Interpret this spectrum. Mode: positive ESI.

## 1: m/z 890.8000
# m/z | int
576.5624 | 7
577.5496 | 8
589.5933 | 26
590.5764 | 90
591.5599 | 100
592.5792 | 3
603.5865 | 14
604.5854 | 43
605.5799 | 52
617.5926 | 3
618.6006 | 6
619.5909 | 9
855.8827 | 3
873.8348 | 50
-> Tentative composition C56H106NO6+. The selected precursor is its M+2 isotope peak. Elutes at 68.2 min.

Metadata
Sample origin: Homo sapiens
Instrument: LTQ Orbitrap Velos
Study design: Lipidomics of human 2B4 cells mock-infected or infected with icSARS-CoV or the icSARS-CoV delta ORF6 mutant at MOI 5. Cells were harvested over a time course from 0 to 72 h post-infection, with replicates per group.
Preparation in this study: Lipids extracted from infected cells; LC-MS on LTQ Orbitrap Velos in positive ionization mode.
Material: cells
Time: 60 h post-infection
Treatment: icSARS-CoV delta ORF6 mutant infection
Method: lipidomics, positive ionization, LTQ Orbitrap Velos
Dose: MOI 5
Strain: 2B4
Project: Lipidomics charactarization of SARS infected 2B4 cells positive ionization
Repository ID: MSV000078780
